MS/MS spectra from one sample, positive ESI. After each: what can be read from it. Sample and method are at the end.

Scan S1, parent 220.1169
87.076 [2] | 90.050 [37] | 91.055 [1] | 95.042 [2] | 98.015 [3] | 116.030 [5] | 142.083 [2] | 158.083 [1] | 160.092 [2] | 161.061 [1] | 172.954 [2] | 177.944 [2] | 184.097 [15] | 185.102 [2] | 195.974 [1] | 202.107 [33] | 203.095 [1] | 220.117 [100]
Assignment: Ion formula probably C9H18NO5+. Eluted at 54 s.
Assigned peaks: 184.097 = C9H14NO3+ loss of 2 H2O; 202.107 = C9H16NO4+ loss of H2O; 220.117 = C9H18NO5+ (precursor)

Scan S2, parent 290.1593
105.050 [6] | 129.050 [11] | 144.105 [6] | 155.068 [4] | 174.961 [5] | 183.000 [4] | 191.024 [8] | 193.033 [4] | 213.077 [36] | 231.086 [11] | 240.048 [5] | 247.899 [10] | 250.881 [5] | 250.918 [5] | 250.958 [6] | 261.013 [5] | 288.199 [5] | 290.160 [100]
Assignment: Ion formula probably C13H24NO6+. Eluted at 49 s.

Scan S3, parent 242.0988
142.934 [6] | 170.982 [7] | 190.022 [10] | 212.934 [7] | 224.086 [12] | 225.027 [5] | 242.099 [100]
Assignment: Composition C9H17NNaO5+; not identified further. This ion alone may not settle the call. Eluted at 53 s.

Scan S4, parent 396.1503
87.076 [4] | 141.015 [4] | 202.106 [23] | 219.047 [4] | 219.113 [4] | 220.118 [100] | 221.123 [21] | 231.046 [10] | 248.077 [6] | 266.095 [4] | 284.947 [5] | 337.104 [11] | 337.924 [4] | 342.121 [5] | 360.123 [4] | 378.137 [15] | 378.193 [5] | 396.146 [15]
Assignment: Ion formula probably C16H22N5O7+. Eluted at 43 s.
Structure candidates for C16H21N5O7 [M+H]+, most likely first: CC(=CCNc1ncnc2nc[nH]c12)COC1OC(C(=O)O)C(O)C(O)C1O, p=0.43; none of these, p=0.57
Assigned peaks: 219.113 = C12H15N2O2+ loss of C4H7N3O5; 220.118 = C10H14N5O+ loss of C6H8O6; 266.095 = C8H16N3O7+ loss of C8H6N2; 337.104 = C15H17N2O7+ loss of CH5N3; 342.121 = C16H16N5O4+ loss of 3 H2O; 378.137 = C16H20N5O6+ loss of H2O; 396.146 = C16H22N5O7+ (precursor)

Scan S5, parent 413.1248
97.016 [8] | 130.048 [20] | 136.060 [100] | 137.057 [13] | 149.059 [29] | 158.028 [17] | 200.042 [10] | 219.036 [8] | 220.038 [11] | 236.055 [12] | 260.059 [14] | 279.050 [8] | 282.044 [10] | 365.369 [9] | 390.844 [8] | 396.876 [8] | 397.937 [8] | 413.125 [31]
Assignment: Ion formula probably C15H21N6O6S+. A better scan would help confirm this. Eluted at 48 s.
Structure candidates for C15H20N6O6S [M+H]+, most likely first: CC(=O)NC(CSCC1OC(n2cnc3c(N)ncnc32)C(O)C1O)C(=O)O (in silico), p=0.07; CC(=O)OC1C(O)C(CSCC(N)C(=O)O)OC1n1cnc2c(N)ncnc21 (in silico), p=0.04; none of these, p=0.89
Assigned peaks: 130.048 = C5H8NO3+; 158.028 = C6H8NO2S+; 219.036 = C5H7N4O6+ loss of C10H14N2S; 413.125 = C15H21N6O6S+ (precursor)

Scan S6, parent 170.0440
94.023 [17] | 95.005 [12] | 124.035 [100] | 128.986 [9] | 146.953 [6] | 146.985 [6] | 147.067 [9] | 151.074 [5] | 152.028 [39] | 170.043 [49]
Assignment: Ion formula probably C7H8NO4+. A better scan would help confirm this. Eluted at 47 s.

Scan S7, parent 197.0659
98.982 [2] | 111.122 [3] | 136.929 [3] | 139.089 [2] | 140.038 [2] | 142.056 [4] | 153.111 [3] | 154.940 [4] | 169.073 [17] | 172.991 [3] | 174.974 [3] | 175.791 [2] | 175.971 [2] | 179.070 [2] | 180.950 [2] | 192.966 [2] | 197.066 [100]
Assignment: Composition C7H9N4O3+; not identified further. A better scan would help confirm this. Eluted at 54 s.

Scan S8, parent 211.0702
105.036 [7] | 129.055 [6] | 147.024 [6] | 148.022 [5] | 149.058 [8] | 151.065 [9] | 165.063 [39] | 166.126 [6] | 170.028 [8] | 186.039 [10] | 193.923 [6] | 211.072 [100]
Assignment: Composition C9H11N2O4+; not identified further. A better scan would help confirm this. Eluted at 41 s.

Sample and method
Sample origin: Homo sapiens
Instrument: maXis
Sample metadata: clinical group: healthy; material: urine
Title: DrugMetabolism
